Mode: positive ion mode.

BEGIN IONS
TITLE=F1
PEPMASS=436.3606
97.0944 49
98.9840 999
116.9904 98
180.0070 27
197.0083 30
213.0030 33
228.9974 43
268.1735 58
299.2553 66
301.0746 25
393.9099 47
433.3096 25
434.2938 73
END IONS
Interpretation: [M+H]+ of C24H51O4P; a weak lead is Tris(2-ethylhexyl)phosphate, CCCCC(CC)COP(=O)(OCC(CC)CCCC)OCC(CC)CCCC or something close to it. What was isolated is the M+1 isotope of that ion. Retention 499 s.

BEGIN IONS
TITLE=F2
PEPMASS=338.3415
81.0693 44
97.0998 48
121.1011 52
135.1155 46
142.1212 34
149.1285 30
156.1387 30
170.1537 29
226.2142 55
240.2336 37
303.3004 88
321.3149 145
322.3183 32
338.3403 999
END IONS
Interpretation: Ion formula C22H44NO+; adduct and structure open. A better scan would help confirm this. Retention 501 s.

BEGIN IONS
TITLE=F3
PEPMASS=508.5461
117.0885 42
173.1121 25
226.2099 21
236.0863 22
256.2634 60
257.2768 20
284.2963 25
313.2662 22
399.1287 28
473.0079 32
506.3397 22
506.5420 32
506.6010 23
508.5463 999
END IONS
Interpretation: Tentative composition C34H70NO+. Retention 514 s.

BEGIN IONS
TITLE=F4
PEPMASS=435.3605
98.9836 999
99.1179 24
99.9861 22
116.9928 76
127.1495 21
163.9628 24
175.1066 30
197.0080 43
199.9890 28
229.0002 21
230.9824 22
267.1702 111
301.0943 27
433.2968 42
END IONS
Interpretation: [M+H]+ of C24H51O4P; best candidate, uncertain: Tris(2-ethylhexyl)phosphate, CCCCC(CC)COP(=O)(OCC(CC)CCCC)OCC(CC)CCCC. Likely class: Organic phosphoric acids and derivatives. Retention 518 s.
Assigned peaks: 267.1702 = C12H28O4P+ | 98.9836 = H4O4P+
Chance of each structure for C24H51O4P [M+H]+: Tris(2-ethylhexyl)phosphate, CCCCC(CC)COP(=O)(OCC(CC)CCCC)OCC(CC)CCCC (0.66) | dodecyl dihexyl phosphate, CCCCCCCCCCCCOP(=O)(OCCCCCC)OCCCCCC (0.05) | something else (0.29)

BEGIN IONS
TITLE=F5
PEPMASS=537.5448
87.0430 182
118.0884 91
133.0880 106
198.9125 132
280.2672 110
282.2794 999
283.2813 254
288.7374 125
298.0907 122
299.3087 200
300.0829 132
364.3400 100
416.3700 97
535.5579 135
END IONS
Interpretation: By mass alone: 87.0430 C4H7O2+. Retention 521 s.

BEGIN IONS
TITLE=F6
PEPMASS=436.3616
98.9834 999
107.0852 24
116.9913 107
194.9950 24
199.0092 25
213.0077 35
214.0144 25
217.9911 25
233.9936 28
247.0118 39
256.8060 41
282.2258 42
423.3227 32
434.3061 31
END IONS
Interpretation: Tentative composition C24H52O4P+. What was isolated is the M+1 isotope of that ion. Retention 527 s.

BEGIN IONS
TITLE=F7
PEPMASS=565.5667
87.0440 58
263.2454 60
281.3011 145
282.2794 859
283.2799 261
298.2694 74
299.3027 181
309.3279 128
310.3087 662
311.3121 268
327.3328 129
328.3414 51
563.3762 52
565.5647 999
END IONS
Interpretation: [M+H]+ of C36H72N2O2; probably N-[2-(hexadecanoylamino)ethyl]octadecanamide, CCCCCCCCCCCCCCCCCC(=O)NCCNC(=O)CCCCCCCCCCCCCCC or a near isomer. Likely class: Fatty Acyls. A better scan would help confirm this. Retention 531 s.
Assigned peaks: 565.5647 = precursor | 310.3087 = C20H40NO+ | 282.2794 = C18H36NO+ | 87.0440 = C4H7O2+
Chance of each structure for C36H72N2O2 [M+H]+: N-[2-(hexadecanoylamino)ethyl]octadecanamide, CCCCCCCCCCCCCCCCCC(=O)NCCNC(=O)CCCCCCCCCCCCCCC (0.74) | something else (0.26)

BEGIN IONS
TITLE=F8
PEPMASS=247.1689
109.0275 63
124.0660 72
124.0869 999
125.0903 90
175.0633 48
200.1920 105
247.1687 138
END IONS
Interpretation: Tentative composition C16H23O2+. A better scan would help confirm this. Retention 538 s.

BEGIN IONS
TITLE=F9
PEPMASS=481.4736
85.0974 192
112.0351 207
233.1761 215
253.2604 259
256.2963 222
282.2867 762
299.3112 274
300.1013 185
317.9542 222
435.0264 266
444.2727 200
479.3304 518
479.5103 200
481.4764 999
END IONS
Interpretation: Ion formula C30H61N2O2+; adduct and structure open. A better scan would help confirm this. Retention 545 s.

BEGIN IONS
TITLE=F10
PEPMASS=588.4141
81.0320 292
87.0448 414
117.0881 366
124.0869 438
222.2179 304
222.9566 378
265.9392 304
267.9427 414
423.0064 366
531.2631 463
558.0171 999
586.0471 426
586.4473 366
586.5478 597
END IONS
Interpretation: By mass alone: 87.0448 C4H7O2+. Retention 547 s.

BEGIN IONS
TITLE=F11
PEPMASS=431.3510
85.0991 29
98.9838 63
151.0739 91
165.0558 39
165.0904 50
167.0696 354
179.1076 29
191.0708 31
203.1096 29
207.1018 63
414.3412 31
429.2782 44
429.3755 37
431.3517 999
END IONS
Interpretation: Tentative composition C28H47O3+. A better scan would help confirm this. Retention 550 s.
Assigned peaks: 431.3517 = precursor | 207.1018 = C12H15O3+ | 191.0708 = C11H11O3+ | 167.0696 = C9H11O3+ | 165.0904 = C10H13O2+

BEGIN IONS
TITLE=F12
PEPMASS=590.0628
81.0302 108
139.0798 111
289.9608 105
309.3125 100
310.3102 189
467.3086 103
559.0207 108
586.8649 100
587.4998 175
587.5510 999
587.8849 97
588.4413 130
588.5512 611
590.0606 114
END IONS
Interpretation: Likely inorganic or metal-containing ion. A better scan would help confirm this. Retention 551 s.

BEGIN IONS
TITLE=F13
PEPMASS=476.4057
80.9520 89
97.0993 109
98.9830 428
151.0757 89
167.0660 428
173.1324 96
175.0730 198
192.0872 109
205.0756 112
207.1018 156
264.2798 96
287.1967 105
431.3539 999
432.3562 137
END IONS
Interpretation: By mass alone: 173.1324 C13H17+. Retention 553 s.

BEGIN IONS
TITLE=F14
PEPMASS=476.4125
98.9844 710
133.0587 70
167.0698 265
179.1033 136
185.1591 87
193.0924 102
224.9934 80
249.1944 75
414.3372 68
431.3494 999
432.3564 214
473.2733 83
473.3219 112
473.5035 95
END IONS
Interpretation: Tentative composition C30H54NO3+. A better scan would help confirm this. Retention 553 s.
Assigned peaks: 432.3564 = C28H48O3+• | 431.3494 = C28H47O3+ (loss of C2H7N) | 414.3372 = C27H44NO2+ (loss of C3H10O) | 167.0698 = C9H11O3+

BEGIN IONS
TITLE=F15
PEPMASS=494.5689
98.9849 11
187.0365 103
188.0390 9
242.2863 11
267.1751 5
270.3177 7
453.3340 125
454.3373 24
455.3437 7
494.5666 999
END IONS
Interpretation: Tentative composition C34H72N+. A better scan would help confirm this. Retention 553 s.

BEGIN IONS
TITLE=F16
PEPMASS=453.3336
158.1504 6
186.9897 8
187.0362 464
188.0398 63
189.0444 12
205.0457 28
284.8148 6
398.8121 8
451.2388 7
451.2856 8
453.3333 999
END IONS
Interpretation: Ion formula C30H45O3+; adduct and structure open. A better scan would help confirm this. Retention 554 s.

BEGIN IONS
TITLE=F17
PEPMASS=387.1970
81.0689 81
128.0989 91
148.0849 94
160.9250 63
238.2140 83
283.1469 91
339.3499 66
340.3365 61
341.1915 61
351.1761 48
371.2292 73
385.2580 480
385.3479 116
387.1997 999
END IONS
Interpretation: Losses from the precursor: 2 H2O to 351.1761, CH2O2 to 341.1915. By mass alone: 81.0689 C6H9+. Retention 556 s.

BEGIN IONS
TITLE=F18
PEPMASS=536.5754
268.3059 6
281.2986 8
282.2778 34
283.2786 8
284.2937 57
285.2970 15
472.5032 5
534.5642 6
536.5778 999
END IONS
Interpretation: Tentative composition C36H74NO+. A better scan would help confirm this. Retention 569 s.
Assigned peaks: 536.5778 = precursor | 284.2937 = C18H38NO+ | 282.2778 = C18H36NO+
Chance of each structure for C36H73NO [M+H]+: N-octadecyloctadecan-1-imine oxide, CCCCCCCCCCCCCCCCCC=[N+]([O-])CCCCCCCCCCCCCCCCCC (0.14) | N-octadecyloctadecanamide, CCCCCCCCCCCCCCCCCCNC(=O)CCCCCCCCCCCCCCCCC (0.06) | 16-methyl-N-(16-methylheptadecyl)heptadecanamide, CC(C)CCCCCCCCCCCCCCCNC(=O)CCCCCCCCCCCCCCC(C)C (0.03) | something else (0.77)

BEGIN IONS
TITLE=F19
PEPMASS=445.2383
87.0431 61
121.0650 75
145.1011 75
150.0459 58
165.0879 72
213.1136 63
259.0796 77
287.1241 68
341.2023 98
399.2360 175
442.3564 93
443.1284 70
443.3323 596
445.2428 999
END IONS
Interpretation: By mass alone: 145.1011 C11H13+, 121.0650 C8H9O+, 87.0431 C4H7O2+. Retention 571 s.

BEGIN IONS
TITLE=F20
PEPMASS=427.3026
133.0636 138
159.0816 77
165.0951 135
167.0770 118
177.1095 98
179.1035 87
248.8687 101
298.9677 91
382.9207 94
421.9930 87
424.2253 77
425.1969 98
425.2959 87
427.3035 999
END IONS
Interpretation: Tentative composition C22H44NaO6+. A better scan would help confirm this. Retention 574 s.

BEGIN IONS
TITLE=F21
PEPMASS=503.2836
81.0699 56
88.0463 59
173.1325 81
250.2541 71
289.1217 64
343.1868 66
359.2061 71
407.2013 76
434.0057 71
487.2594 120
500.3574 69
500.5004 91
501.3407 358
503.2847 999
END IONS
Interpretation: By mass alone: 173.1325 C13H17+, 81.0699 C6H9+. Retention 577 s.

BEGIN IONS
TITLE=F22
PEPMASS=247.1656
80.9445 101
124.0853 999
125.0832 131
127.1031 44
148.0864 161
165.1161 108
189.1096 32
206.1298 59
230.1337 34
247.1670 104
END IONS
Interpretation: Tentative composition C12H19N6+. A better scan would help confirm this. Some main peaks are unassigned, so the spectrum may be mixed. Retention 577 s.

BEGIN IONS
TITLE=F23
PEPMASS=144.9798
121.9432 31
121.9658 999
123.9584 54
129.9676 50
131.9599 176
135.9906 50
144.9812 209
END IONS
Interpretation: Likely inorganic or metal-containing ion. Retention 578 s.

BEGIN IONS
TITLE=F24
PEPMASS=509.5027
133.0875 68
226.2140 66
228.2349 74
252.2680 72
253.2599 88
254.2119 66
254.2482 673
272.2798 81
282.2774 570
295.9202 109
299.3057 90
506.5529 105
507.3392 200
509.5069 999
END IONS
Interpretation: Tentative composition C32H65N2O2+. A better scan would help confirm this. Retention 581 s.
Assigned peaks: 509.5069 = precursor | 299.3057 = C18H39N2O+ | 282.2774 = C18H36NO+ | 254.2482 = C16H32NO+ | 254.2119 = C15H28NO2+ | 252.2680 = C17H34N+

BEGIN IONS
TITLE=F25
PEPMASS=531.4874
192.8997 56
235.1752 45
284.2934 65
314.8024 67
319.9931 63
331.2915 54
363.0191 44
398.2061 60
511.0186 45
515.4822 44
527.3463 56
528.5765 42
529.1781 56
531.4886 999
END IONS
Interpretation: Tentative composition C32H64N2NaO2+. This ion alone may not settle the call. Retention 582 s.

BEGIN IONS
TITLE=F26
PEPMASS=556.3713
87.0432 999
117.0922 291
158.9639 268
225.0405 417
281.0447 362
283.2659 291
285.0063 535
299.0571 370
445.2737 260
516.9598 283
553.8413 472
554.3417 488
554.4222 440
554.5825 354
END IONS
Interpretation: By mass alone: 87.0432 C4H7O2+. Retention 588 s.

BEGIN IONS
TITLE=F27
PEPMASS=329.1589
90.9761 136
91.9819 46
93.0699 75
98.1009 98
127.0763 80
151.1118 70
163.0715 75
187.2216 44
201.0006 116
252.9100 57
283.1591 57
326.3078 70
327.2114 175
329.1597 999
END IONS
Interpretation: By mass alone: 151.1118 C10H15O+, 93.0699 C7H9+. Retention 597 s.

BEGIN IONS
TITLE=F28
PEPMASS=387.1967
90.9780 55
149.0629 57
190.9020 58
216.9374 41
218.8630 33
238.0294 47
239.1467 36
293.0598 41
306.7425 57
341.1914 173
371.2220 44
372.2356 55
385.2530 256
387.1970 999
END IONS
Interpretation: Losses from the precursor: CH2O2 to 341.1914. Retention 604 s.

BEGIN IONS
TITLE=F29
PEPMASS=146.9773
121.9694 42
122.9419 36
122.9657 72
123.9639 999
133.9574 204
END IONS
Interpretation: Likely inorganic or metal-containing ion. Retention 617 s.

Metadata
Acquired on: maXis
Study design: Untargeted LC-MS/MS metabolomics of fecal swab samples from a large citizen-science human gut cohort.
Sample metadata: run type: blank
Dataset: AmericanGut3K dataset
Accession: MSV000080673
